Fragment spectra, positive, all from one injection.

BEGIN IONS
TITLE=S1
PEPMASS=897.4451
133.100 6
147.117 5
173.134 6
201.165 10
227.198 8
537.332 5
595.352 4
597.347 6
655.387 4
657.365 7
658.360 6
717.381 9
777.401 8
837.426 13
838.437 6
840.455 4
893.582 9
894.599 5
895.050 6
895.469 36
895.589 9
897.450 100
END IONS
Ion formula probably C43H70NaO18+. A better scan would help confirm this. RT = 6.7 min

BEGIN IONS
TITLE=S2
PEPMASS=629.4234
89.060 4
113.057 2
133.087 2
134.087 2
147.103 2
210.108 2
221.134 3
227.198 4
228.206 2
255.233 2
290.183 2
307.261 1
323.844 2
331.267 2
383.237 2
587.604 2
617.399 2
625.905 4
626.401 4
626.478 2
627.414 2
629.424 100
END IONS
Ion formula probably C34H61O10+. A better scan would help confirm this. RT = 6.8 min

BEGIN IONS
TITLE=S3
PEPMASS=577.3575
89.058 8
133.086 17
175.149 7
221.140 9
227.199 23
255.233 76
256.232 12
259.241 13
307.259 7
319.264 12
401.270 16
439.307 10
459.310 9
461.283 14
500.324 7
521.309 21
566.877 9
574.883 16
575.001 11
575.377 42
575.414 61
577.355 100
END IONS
By mass alone: 133.086 C6H13O3+. RT = 6.8 min

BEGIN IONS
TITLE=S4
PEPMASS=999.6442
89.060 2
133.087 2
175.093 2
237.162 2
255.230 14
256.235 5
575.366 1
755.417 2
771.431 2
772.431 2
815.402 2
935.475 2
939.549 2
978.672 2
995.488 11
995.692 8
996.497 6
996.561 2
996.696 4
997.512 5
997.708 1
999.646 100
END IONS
Ion formula probably C48H96NaO19+. Another ion of the same compound would help confirm this. RT = 6.8 min

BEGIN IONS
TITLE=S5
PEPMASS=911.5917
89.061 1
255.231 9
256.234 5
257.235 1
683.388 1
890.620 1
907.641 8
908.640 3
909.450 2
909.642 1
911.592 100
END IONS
Likely CCCCCCCCCCCCCC(=O)OCCOCCOCCOCCOCCOCCOCCOCCOCCOCCOCCOCCOCCOCCOCCO or a close isomer (C44H88O17, [M+Na]+). RT = 6.8 min

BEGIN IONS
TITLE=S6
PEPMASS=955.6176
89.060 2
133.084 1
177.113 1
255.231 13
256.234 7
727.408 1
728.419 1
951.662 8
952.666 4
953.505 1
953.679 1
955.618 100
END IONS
Ion formula C46H92NaO18+; adduct and structure open. Another ion of the same compound would help confirm this. RT = 6.8 min

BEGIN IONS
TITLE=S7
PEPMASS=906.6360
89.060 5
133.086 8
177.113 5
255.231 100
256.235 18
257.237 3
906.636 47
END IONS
Likely CCCCCCCCCCCCCC(=O)OCCOCCOCCOCCOCCOCCOCCOCCOCCOCCOCCOCCOCCOCCOCCO or a close isomer (C44H88O17, [M+NH4]+). RT = 6.8 min.
Peak formulas, by exact mass: 906.636: C44H92NO17+ precursor; 255.231: C16H31O2+; 177.113: C8H17O4+; 133.086: C6H13O3+; 89.060: C4H9O2+
Chance of each structure for C44H88O17 [M+NH4]+: CCCCCCCCCCCCCC(=O)OCCOCCOCCOCCOCCOCCOCCOCCOCCOCCOCCOCCOCCOCCOCCO: 0.78; not listed: 0.22

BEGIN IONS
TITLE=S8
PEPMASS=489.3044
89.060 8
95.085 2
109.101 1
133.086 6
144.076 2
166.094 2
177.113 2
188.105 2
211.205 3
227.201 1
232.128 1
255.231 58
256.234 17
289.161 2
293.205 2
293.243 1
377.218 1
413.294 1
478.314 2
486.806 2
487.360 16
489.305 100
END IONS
Ion formula probably C25H45O9+. The call may need more than this one scan. RT = 6.8 min.
Peak formulas, by exact mass: 489.305: C25H45O9+ precursor; 255.231: C16H31O2+; 211.205: C14H27O+; 133.086: C6H13O3+; 89.060: C4H9O2+

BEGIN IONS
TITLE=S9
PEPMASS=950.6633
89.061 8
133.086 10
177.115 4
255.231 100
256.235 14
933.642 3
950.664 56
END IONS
Likely CCCCCCCCCCCCCC(=O)OCCOCCOCCOCCOCCOCCOCCOCCOCCOCCOCCOCCOCCOCCOCCOCCO or a close isomer (C46H92O18, [M+NH4]+). RT = 6.8 min.
Peak formulas, by exact mass: 950.664: C46H96NO18+ precursor; 255.231: C16H31O2+; 133.086: C6H13O3+
Chance of each structure for C46H92O18 [M+NH4]+: CCCCCCCCCCCCCC(=O)OCCOCCOCCOCCOCCOCCOCCOCCOCCOCCOCCOCCOCCOCCOCCOCCO: 0.73; not listed: 0.27

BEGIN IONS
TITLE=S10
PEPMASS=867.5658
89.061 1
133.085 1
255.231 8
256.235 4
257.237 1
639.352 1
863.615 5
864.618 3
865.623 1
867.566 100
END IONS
Ion formula probably C42H84NaO16+. Another ion of the same compound would help confirm this. RT = 6.8 min

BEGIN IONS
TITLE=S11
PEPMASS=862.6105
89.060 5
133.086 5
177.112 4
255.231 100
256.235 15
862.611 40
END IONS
Likely CCCCCCCCCCCCCC(=O)OCCOCCOCCOCCOCCOCCOCCOCCOCCOCCOCCOCCOCCOCCO or a close isomer (C42H84O16, [M+NH4]+). RT = 6.8 min.
Peak formulas, by exact mass: 862.611: C42H88NO16+ precursor; 255.231: C16H31O2+; 133.086: C6H13O3+; 89.060: C4H9O2+
Chance of each structure for C42H84O16 [M+NH4]+: CCCCCCCCCCCCCC(=O)OCCOCCOCCOCCOCCOCCOCCOCCOCCOCCOCCOCCOCCOCCO: 0.78; not listed: 0.22

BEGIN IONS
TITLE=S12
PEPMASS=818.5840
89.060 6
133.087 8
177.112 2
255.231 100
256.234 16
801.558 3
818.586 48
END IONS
Likely CCCCCCCCCCCCCC(=O)OCCOCCOCCOCCOCCOCCOCCOCCOCCOCCOCCOCCOCCO or a close isomer (C40H80O15, [M+NH4]+). Class: Fatty Acyls. RT = 6.9 min.
Peak formulas, by exact mass: 818.586: C40H84NO15+ precursor; 255.231: C16H31O2+; 133.087: C6H13O3+; 89.060: C4H9O2+
Chance of each structure for C40H80O15 [M+NH4]+: CCCCCCCCCCCCCC(=O)OCCOCCOCCOCCOCCOCCOCCOCCOCCOCCOCCOCCOCCO: 0.78; not listed: 0.22

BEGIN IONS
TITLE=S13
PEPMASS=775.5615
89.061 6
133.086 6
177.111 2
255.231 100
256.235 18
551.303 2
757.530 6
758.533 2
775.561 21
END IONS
Ion formula probably C39H81O14+. What was isolated is the M+2 isotope of that ion. RT = 6.9 min

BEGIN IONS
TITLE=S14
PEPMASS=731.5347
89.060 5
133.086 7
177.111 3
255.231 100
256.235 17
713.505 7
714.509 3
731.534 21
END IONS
Ion formula probably C37H77O13+. What was isolated is the M+2 isotope of that ion. RT = 6.9 min

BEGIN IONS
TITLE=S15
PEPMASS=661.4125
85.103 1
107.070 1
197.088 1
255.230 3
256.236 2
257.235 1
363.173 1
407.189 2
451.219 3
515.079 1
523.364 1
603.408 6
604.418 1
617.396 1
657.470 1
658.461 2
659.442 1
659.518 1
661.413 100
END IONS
C32H62NaO12+; most likely C32H62O12 as [M+Na]+. No structure assigned. A better scan would help confirm this. RT = 6.9 min.
Peak formulas, by exact mass: 661.413: C32H62NaO12+ precursor; 523.364: C30H51O7+; 451.219: C20H35O11+; 255.230: C16H31O2+; 107.070: C4H11O3+
Chance of each structure for C32H62O12 [M+Na]+: CCCCCCCCCCCCCC(=O)OCCOCCOCCOCCOCCOCCOCCOCCOCC(=O)O (in silico): 0.19; not listed: 0.81

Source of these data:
Sample origin: Homo sapiens
Acquired on: maXis
Study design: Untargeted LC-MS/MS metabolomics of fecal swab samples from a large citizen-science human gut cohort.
Clinical group: healthy
Extract: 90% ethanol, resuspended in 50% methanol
Material: feces
Title: AmericanGut3K dataset
Tags: Fecal
MassIVE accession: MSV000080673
